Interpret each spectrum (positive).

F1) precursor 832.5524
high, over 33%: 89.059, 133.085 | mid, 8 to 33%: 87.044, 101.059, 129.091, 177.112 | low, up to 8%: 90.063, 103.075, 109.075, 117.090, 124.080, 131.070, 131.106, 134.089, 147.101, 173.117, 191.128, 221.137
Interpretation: Fragments with one fitting formula: 147.101 C7H15O3+, 131.070 C6H11O3+, 129.091 C7H13O2+, 117.090 C6H13O2+, 103.075 C5H11O2+, 101.059 C5H9O2+, 89.059 C4H9O2+, 87.044 C4H7O2+. Possible markers: 89.059 (polyethylene glycol unit). RT = 25.3 min

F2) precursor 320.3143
high, over 33%: 57.070 [C4H9+], 71.085 [C5H11+], 89.059 | mid, 8 to 33%: 59.049 [C3H7O+], 85.101 [C6H13+], 90.063, 107.070 [C4H11O3+], 133.085, 151.096, 171.137 [C10H19O2+ (C8H23NO lost)] | low, up to 8%: 58.073, 69.070, 72.089, 101.059 [C5H9O2+]
Interpretation: Tentative composition C18H42NO3+. RT = 25.3 min.
Possible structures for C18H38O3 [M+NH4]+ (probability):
  2-(2-tetradecoxyethoxy)ethanol, CCCCCCCCCCCCCCOCCOCCO: 0.23
  something else: 0.77

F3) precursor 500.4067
high, over 33%: 59.049 [C3H7O+], 73.028 [C3H5O2+], 89.059, 133.086 | mid, 8 to 33%: 57.033 [C3H5O+], 69.070 [C5H9+], 80.054, 81.069 [C6H9+], 85.064 [C5H9O+], 87.044 [C4H7O2+], 87.062, 93.070 [C7H9+], 95.085 [C7H11+], 99.080 [C6H11O+], 101.059 [C5H9O2+], 102.067, 103.075 [C5H11O2+], 105.069 [C8H9+], 107.085 [C8H11+], 109.075, 109.101 [C8H13+], 119.085 [C9H11+], 121.101 [C9H13+], 123.116 [C9H15+], 124.080, 125.096 [C8H13O+], 127.111 [C8H15O+], 133.101, 135.116 [C10H15+], 145.101 [C11H13+], 147.117 [C11H15+], 155.106 [C9H15O2+], 177.111, 201.163 [C15H21+], 203.179 [C15H23+], 299.062
Interpretation: Ion C32H54NO3+, likely [M+NH4]+ of C32H50O3; structure open. RT = 25.3 min

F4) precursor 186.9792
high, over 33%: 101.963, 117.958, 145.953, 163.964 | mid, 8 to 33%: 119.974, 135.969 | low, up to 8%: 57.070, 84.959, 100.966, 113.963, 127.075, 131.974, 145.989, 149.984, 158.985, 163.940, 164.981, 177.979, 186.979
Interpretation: Reads as inorganic or metal-containing ion. RT = 25.3 min

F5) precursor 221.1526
high, over 33%: 144.982, 221.153 [C14H21O2+ precursor] | mid, 8 to 33%: 57.070 [C4H9+ (C10H12O2 lost)], 59.049 [C3H7O+ (C11H14O lost)], 69.070 [C5H9+ (C9H12O2 lost)], 73.028 [C3H5O2+ (C11H16 lost)], 81.070 [C6H9+ (C8H12O2 lost)], 83.085 [C6H11+ (C8H10O2 lost)], 87.044 [C4H7O2+ (C10H14 lost)], 95.085 [C7H11+ (C7H10O2 lost)], 107.085 [C8H11+ (C6H10O2 lost)], 109.101 [C8H13+ (C6H8O2 lost)], 111.080 [C7H11O+ (C7H10O lost)], 119.085 [C9H11+ (C5H10O2 lost)], 121.064 [C8H9O+ (C6H12O lost)], 121.101 [C9H13+ (C5H8O2 lost)], 130.966, 132.982, 133.101, 135.080 [C9H11O+ (C5H10O lost)], 135.116 [C10H15+ (C4H6O2 lost)], 137.096 [C9H13O+ (C5H8O lost)], 145.966, 147.116 [C11H15+ (C3H6O2 lost)], 153.090 [C9H13O2+ (C5H8 lost)], 161.132 [C12H17+ (C2H4O2 lost)], 162.992, 163.111 [C11H15O+ (C3H6O lost)], 163.976, 165.090 [C10H13O2+ (C4H8 lost)], 175.148 [C13H19+ (CH2O2 lost)], 175.976, 193.158 [C13H21O+ (CO lost)], 203.142 [C14H19O+ (H2O lost)], 203.179 | low, up to 8%: 123.116 [C9H15+ (C5H6O2 lost)]
Interpretation: Ion C14H21O2+, likely [M+H]+ of C14H20O2; structure open. RT = 25.3 min

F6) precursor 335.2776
high, over 33%: 89.059, 151.096 [C6H15O4+ (C12H24O lost)] | mid, 8 to 33%: 57.070 [C4H9+], 71.085 [C5H11+], 85.101 [C6H13+], 87.044 [C4H7O2+], 133.085 | low, up to 8%: 59.049 [C3H7O+], 73.028, 73.065, 99.116 [C7H15+], 107.070 [C4H11O3+], 195.122 [C8H19O5+ (C10H20 lost)], 228.204
Interpretation: Tentatively 2-[2-[2-(2-decoxyethoxy)ethoxy]ethoxy]ethanol, CCCCCCCCCCOCCOCCOCCOCCO or a related isomer (C18H38O5, [M+H]+). Class: Organooxygen compounds. RT = 25.3 min.
Possible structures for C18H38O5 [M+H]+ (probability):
  2-[2-[2-(2-decoxyethoxy)ethoxy]ethoxy]ethanol, CCCCCCCCCCOCCOCCOCCOCCO: 0.68
  something else: 0.32

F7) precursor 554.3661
high, over 33%: 89.059, 133.085 | mid, 8 to 33%: 59.049 [C3H7O+], 73.028 [C3H5O2+], 80.054, 85.064 [C5H9O+], 87.044 [C4H7O2+], 87.062, 101.059 [C5H9O2+], 102.067, 109.075, 124.080, 129.091 [C7H13O2+], 177.111 | low, up to 8%: 69.070 [C5H9+], 73.064 [C4H9O+], 87.080, 90.063, 103.075 [C5H11O2+], 117.091, 131.070 [C6H11O3+], 131.088, 134.089, 146.093, 147.101 [C7H15O3+], 173.117, 191.127 [C9H19O4+]
Interpretation: Tentative composition C30H52NO8+. RT = 25.4 min

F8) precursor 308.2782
high, over 33%: 59.049 [C3H7O+], 89.059, 151.096 [C6H15O4+ (C10H23N lost)] | mid, 8 to 33%: 57.033 [C3H5O+], 57.070 [C4H9+], 71.085 [C5H11+], 73.028 [C3H5O2+], 85.101 [C6H13+], 87.044 [C4H7O2+], 101.059 [C5H9O2+], 107.070 [C4H11O3+], 117.091 [C6H13O2+ (C10H25NO2 lost)], 133.085, 201.864, 219.874 | low, up to 8%: 69.070, 73.065 [C4H9O+], 99.117 [C7H15+], 115.075 [C6H11O2+ (C10H27NO2 lost)], 123.116, 141.163, 152.100, 286.109, 291.252 [C16H35O4+ (NH3 lost)]
Interpretation: Tentatively 2-[2-(2-decoxyethoxy)ethoxy]ethanol, CCCCCCCCCCOCCOCCOCCO or a related isomer (C16H34O4, [M+NH4]+). RT = 25.4 min.
Possible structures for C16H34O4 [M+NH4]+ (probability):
  2-[2-(2-decoxyethoxy)ethoxy]ethanol, CCCCCCCCCCOCCOCCOCCO: 0.14
  something else: 0.86

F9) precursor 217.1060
high, over 33%: 111.044 [C6H7O2+ (C4H10O3 lost)], 155.070 [C8H11O3+ (C2H6O2 lost)], 170.153, 173.080 [C8H13O4+ (C2H4O lost)], 199.148, 217.106 [C10H17O5+ precursor] | mid, 8 to 33%: 57.070 [C4H9+ (C6H8O5 lost)], 71.049 [C4H7O+ (C6H10O4 lost)], 72.044, 73.064 [C4H9O+ (C6H8O4 lost)], 89.059 [C4H9O2+ (C6H8O3 lost)], 90.055, 101.059 [C5H9O2+ (C5H8O3 lost)], 105.069 [C8H9+ (C2H8O5 lost)], 107.085 [C8H11+ (C2H6O5 lost)], 119.085 [C9H11+ (CH6O5 lost)], 129.054 [C6H9O3+ (C4H8O2 lost)], 143.085, 145.101, 157.101, 159.116, 171.157, 199.096 [C10H15O4+ (H2O lost)] | low, up to 8%: 55.054 [C4H7+ (C6H10O5 lost)], 69.070 [C5H9+ (C5H8O5 lost)], 73.028 [C3H5O2+ (C7H12O3 lost)], 81.070 [C6H9+ (C4H8O5 lost)], 95.085 [C7H11+ (C3H6O5 lost)], 109.101 [C8H13+ (C2H4O5 lost)], 121.101 [C9H13+ (CH4O5 lost)], 131.085, 133.101, 145.966, 161.096, 174.084, 189.164
Interpretation: Tentatively Lactone G (AA-DEG), O=C1CCCCC(=O)OCCOCCO1 or a related isomer (C10H16O5, [M+H]+). RT = 25.4 min.
Possible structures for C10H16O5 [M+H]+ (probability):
  Lactone G (AA-DEG), O=C1CCCCC(=O)OCCOCCO1: 0.25
  something else: 0.75

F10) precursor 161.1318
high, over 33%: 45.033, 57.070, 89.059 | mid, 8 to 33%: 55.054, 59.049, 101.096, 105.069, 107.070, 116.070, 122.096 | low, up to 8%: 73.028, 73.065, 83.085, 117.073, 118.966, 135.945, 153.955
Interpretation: Ion formula C12H17+; adduct and structure open. This ion alone may not settle the call. Much of the strong signal is not assigned to this ion. RT = 25.4 min

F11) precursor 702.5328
high, over 33%: 89.059 [C4H9O2+], 99.080 [C6H11O+], 133.085 | mid, 8 to 33%: 81.070 [C6H9+], 85.064 [C5H9O+], 87.044 [C4H7O2+], 101.059 [C5H9O2+], 102.067, 115.075 [C6H11O2+], 117.091 [C6H13O2+], 124.080, 129.091 [C7H13O2+], 143.106 [C8H15O2+], 147.101 [C7H15O3+], 157.122 [C9H17O2+], 177.112 [C8H17O4+] | low, up to 8%: 80.054, 83.085 [C6H11+], 87.062, 90.063, 97.064 [C6H9O+], 103.075 [C5H11O2+], 109.075, 113.059 [C6H9O2+], 127.111 [C8H15O+], 131.070 [C6H11O3+], 131.088, 134.089, 146.093, 153.101, 155.106 [C9H15O2+], 173.117, 175.132 [C9H19O3+], 191.127, 215.163 [C12H23O3+], 233.174
Interpretation: Ion C35H76NO12+, likely [M+NH4]+ of C35H72O12; structure open. RT = 25.4 min

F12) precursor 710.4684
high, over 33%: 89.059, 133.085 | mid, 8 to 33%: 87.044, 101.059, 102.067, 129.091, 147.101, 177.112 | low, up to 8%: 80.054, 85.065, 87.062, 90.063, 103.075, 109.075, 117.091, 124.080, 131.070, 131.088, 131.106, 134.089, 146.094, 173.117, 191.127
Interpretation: Fragments with one fitting formula: 147.101 C7H15O3+, 129.091 C7H13O2+, 117.091 C6H13O2+, 103.075 C5H11O2+, 101.059 C5H9O2+, 89.059 C4H9O2+, 87.044 C4H7O2+, 85.065 C5H9O+. Possible markers: 89.059 (polyethylene glycol unit). RT = 25.4 min

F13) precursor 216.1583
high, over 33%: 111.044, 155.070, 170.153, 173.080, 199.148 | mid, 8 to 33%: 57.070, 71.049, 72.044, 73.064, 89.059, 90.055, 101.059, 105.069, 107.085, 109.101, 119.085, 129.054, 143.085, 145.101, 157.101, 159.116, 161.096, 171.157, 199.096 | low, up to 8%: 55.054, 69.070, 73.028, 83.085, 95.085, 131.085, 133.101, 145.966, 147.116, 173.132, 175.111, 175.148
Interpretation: Ion C11H22NO3+, likely [M+H]+ of C11H21NO3; structure open. Much of the strong signal is not assigned to this ion. RT = 25.4 min

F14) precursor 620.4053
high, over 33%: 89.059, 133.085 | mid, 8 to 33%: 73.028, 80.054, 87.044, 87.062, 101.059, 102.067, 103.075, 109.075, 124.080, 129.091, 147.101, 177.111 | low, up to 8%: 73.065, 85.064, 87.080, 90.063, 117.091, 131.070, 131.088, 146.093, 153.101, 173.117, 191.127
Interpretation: Fragments with one fitting formula: 147.101 C7H15O3+, 129.091 C7H13O2+, 103.075 C5H11O2+, 101.059 C5H9O2+, 89.059 C4H9O2+, 87.044 C4H7O2+, 85.064 C5H9O+, 73.065 C4H9O+, 73.028 C3H5O2+. Possible markers: 89.059 (polyethylene glycol unit). RT = 25.4 min

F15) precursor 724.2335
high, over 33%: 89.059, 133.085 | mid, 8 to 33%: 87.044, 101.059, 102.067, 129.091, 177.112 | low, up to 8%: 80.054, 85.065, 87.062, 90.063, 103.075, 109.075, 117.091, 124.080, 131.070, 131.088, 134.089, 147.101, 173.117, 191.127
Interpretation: Fragments with one fitting formula: 147.101 C7H15O3+, 129.091 C7H13O2+, 103.075 C5H11O2+, 101.059 C5H9O2+, 89.059 C4H9O2+, 87.044 C4H7O2+, 85.065 C5H9O+. Possible markers: 89.059 (polyethylene glycol unit). RT = 25.4 min

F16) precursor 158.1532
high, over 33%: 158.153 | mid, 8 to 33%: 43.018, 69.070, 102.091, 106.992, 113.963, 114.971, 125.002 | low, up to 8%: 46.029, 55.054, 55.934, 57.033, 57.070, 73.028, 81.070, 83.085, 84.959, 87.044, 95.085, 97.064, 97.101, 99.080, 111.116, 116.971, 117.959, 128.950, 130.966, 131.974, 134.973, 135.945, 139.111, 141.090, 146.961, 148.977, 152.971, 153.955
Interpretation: Ion C9H20NO+, likely [M+H]+ of C9H19NO; structure open. RT = 25.4 min

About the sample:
Sample origin: Archangium primigenium
Instrument: Orbitrap Fusion
Method: Orbitrap Fusion
Dataset: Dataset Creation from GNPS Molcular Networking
Tags: Archangium
